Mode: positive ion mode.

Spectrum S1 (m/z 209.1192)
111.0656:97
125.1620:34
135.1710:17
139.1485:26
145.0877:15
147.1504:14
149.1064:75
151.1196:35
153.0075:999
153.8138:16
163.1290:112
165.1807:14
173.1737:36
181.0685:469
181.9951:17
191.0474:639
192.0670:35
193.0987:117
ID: Best ion formula, uncertain: C12H17O3+. May be an in-source fragment. Some main peaks are unassigned, so the spectrum may be mixed. Observed at 9.9 min.

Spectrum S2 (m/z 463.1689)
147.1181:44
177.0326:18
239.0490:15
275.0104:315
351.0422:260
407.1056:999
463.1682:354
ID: Mass differences fit C4H8 to 407.1056. Ranked ion formulas (unconfirmed): C20H33O8P2+, score 0.39. Observed at 9.6 min.

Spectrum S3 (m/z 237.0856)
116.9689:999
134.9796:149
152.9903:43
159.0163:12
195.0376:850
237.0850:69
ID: Reads as calcium adduct ion (CaC8H21O3S+). Observed at 9.5 min.

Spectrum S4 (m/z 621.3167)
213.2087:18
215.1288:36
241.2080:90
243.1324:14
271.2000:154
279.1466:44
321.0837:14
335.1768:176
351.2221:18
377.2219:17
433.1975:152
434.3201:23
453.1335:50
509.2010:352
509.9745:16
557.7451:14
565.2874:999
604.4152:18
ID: Likely formula C33H50O7P2 ([M+H]+, ion C33H51O7P2+). A better scan would help confirm this. Observed at 8.6 min.
Possible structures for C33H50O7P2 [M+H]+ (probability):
  29% CC(C)(C)c1ccc(OP2OCC3(CO2)COP(=O)(Oc2ccc(C(C)(C)C)cc2C(C)(C)C)OC3)c(C(C)(C)C)c1
  3% CC(C)(C)c1ccc(OP2(=O)OCC3(CO2)COP(=O)(c2ccc(C(C)(C)C)cc2C(C)(C)C)OC3)c(C(C)(C)C)c1 (in silico)
  68% other
Peak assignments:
  565.2874 C30H47O6P2+ (loss of C3H4O)
  335.1768 C12H33O6P2+

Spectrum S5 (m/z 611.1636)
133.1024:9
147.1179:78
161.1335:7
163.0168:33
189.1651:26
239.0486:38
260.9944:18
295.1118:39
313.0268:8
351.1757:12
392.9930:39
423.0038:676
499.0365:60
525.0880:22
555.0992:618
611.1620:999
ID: Mass differences fit C4H8 to 555.0992. Ranked ion formulas (unconfirmed): C25H32NaO16+, score 0.86. Top candidate: [M+Na]+ of C25H32O16. Under C25H32NaO16+: main product ions: 555.0992 C21H24NaO16+, 499.0365 C17H16NaO16+, 423.0038 C11H12NaO16+, 392.9930 C10H10NaO15+, 147.1179 C11H15+. Observed at 9.3 min.

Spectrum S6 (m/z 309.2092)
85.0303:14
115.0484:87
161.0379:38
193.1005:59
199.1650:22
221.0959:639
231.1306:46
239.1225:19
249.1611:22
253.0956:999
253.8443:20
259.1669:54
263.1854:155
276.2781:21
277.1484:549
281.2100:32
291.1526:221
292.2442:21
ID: Ion formula C18H29O4+; adduct and structure open. A better scan would help confirm this. Some main peaks are unassigned, so the spectrum may be mixed. Observed at 8.5 min.

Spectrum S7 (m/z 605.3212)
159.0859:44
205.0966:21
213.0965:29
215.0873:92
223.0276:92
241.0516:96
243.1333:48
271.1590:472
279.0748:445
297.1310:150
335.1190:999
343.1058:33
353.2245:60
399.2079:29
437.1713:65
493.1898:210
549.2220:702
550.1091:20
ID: Ion formula C33H51O6P2+; adduct and structure open. A better scan would help confirm this. Observed at 7.5 min.

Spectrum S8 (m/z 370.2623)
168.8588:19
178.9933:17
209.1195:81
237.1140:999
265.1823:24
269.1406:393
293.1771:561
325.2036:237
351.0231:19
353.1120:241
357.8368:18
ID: Best ion formula, uncertain: C20H36NO5+. The call may need more than this one scan. Observed at 9.8 min.

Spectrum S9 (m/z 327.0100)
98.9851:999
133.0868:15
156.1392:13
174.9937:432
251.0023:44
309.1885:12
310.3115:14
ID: Best ion formula, uncertain: C9H19Cl3O4P+. Observed at 9.0 min.

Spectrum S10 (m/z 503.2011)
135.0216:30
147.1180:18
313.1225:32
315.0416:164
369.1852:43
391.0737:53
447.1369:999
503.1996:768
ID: Mass differences fit C4H8 to 447.1369. Ranked ion formulas (unconfirmed): C23H37O8P2+, score 0.14. Observed at 8.8 min.

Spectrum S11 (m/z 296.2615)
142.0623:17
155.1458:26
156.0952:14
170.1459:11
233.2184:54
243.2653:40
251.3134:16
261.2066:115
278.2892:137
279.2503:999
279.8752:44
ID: Ion formula C18H34NO2+; adduct and structure open. A better scan would help confirm this. Some main peaks are unassigned, so the spectrum may be mixed. Observed at 9.5 min.

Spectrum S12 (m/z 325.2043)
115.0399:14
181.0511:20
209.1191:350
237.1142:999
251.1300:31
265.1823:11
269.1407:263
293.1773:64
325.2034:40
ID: Likely formula C18H28O5 ([M+H]+, ion C18H29O5+). Observed at 9.7 min.
Peak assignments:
  325.2034 precursor
  293.1773 C17H25O4+ (loss of CH4O)
  269.1407 C14H21O5+ (loss of C4H8)
  237.1142 C13H17O4+ (loss of C5H12O)
  209.1191 C12H17O3+

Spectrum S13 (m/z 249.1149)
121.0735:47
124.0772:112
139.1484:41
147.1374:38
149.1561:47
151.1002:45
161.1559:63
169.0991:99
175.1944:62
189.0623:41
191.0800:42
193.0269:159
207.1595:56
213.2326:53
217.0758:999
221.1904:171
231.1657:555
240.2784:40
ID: Best ion formula, uncertain: C14H17O4+. A better scan would help confirm this. Some main peaks are unassigned, so the spectrum may be mixed. Observed at 7.7 min.

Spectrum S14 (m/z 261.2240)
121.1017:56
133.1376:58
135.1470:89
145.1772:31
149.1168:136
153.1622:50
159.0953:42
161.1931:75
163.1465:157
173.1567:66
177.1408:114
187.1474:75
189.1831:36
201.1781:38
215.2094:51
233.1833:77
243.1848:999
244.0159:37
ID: Ion formula C18H29O+; adduct and structure open. A better scan would help confirm this. Some main peaks are unassigned, so the spectrum may be mixed. Observed at 8.2 min.

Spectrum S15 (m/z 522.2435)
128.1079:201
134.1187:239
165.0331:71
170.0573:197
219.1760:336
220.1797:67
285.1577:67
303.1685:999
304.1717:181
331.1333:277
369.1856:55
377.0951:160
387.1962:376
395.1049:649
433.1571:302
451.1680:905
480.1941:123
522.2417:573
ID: Low-mass fragments fit 170.0573 C6H8N3O3+, 134.1187 C6H16NO2+, 128.1079 C7H14NO+. Observed at 8.9 min.

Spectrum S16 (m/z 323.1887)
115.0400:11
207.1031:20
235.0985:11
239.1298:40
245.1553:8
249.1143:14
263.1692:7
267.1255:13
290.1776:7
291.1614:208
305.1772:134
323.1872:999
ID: Likely formula C18H26O5 ([M+H]+, ion C18H27O5+). A better scan would help confirm this. Observed at 9.5 min.
Peak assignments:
  323.1872 precursor
  305.1772 C18H25O4+ (loss of H2O)
  291.1614 C17H23O4+ (loss of CH4O)
  267.1255 C14H19O5+ (loss of C4H8)
  249.1143 C14H17O4+ (loss of C4H10O)
  239.1298 C13H19O4+ (loss of C5H8O)
  235.0985 C13H15O4+ (loss of C5H12O)
  207.1031 C12H15O3+
  115.0400 C5H7O3+

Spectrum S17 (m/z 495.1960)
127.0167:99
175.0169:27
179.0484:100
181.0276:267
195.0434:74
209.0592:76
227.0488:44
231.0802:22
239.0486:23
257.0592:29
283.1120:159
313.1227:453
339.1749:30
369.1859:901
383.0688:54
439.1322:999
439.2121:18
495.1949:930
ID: Mass differences fit C4H8 to 439.1322. Ranked ion formulas (unconfirmed): C21H37O9P2+, score 0.56. Top candidate: [M+H]+ of C21H36O9P2. Under C21H37O9P2+: fragment formulas: 439.1322 C17H29O9P2+, 383.0688 C13H21O9P2+, 369.1859 C19H30O5P+, 313.1227 C15H22O5P+, 283.1120 C14H20O4P+, 227.0488 C10H12O4P+, 209.0592 C7H14O5P+, 195.0434 C6H12O5P+, 181.0276 C5H10O5P+, 179.0484 C6H12O4P+, 127.0167 C2H8O4P+. Observed at 8.9 min.

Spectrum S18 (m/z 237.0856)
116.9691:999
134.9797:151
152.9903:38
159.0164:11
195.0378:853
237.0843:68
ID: Reads as calcium adduct ion (CaC8H21O3S+). Observed at 8.3 min.

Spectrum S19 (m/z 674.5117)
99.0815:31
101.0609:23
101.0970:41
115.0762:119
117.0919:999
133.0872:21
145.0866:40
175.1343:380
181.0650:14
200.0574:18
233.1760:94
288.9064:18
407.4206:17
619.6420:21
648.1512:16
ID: Likely PPG (11), CC(O)COC(C)COC(C)COC(C)COC(C)COC(C)COC(C)COC(C)COC(C)COC(C)COC(C)CO (C33H68O12, [M+NH4]+). Observed at 8.5 min.
Possible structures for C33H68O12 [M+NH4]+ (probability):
  70% PPG (11), CC(O)COC(C)COC(C)COC(C)COC(C)COC(C)COC(C)COC(C)COC(C)COC(C)COC(C)CO
  30% other
Peak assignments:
  233.1760 C12H25O4+
  175.1343 C9H19O3+
  145.0866 C7H13O3+
  117.0919 C6H13O2+
  115.0762 C6H11O2+
  101.0970 C6H13O+

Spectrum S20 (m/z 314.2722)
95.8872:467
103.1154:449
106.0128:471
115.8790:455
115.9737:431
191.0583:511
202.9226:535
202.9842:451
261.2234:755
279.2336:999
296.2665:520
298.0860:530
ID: Likely formula C18H32O3 ([M+NH4]+, ion C18H36NO3+). Observed at 9.5 min.

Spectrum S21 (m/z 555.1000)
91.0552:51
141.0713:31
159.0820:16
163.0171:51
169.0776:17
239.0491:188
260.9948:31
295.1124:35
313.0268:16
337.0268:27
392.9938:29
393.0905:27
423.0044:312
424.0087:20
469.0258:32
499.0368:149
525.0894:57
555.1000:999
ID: Mass differences fit CH2O to 525.0894, C4H8 to 499.0368. Low-mass fragments fit 141.0713 C11H9+, 91.0552 C7H7+. Often a marker: 91.0552 (benzyl or tropylium); isomers are possible. Observed at 9.3 min.

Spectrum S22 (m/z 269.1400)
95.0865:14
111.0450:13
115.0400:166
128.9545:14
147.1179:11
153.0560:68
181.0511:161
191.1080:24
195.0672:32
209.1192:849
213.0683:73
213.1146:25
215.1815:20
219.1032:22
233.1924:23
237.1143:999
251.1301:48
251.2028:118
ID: Mass differences fit CH4O to 237.1143, C2H4O2 to 209.1192. Ranked ion formulas (unconfirmed): C14H21O5+, score 0.84. Under C14H21O5+: fragment formulas: 251.1301 C14H19O4+, 237.1143 C13H17O4+, 209.1192 C12H17O3+, 181.0511 C9H9O4+, 153.0560 C8H9O3+, 115.0400 C5H7O3+. Observed at 9.9 min.

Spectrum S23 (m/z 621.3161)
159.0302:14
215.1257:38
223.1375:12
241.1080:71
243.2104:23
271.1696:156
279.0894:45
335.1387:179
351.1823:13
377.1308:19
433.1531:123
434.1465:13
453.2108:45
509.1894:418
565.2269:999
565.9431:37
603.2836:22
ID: Ion formula C33H51O7P2+; adduct and structure open. A better scan would help confirm this. Observed at 7.5 min.

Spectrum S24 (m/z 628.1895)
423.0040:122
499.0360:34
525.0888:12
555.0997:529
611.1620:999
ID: Mass differences fit NH3 to 611.1620. Ranked ion formulas (unconfirmed): C25H35NNaO16+, score 0.42; C22H34N3O18+, score 0.34; C20H39NO19P+, score 0.14. Observed at 9.1 min.

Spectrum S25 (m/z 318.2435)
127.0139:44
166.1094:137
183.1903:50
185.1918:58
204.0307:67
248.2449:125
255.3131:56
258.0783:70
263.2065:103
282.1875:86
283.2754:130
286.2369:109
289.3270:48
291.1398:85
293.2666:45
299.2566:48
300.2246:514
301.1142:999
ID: Best ion formula, uncertain: C18H33NNaO2+. Another ion of the same compound would help confirm this. Observed at 7.4 min.

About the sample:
Species: Mus musculus
Instrument: LTQ Orbitrap Velos
Preparation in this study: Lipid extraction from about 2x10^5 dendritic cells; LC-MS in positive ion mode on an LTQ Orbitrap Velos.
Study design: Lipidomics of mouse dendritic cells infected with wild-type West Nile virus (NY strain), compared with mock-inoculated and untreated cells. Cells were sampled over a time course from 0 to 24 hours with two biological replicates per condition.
Treatment: mock inoculum
Method: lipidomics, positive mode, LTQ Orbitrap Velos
Material: dendritic cells
Time: 4 h
Data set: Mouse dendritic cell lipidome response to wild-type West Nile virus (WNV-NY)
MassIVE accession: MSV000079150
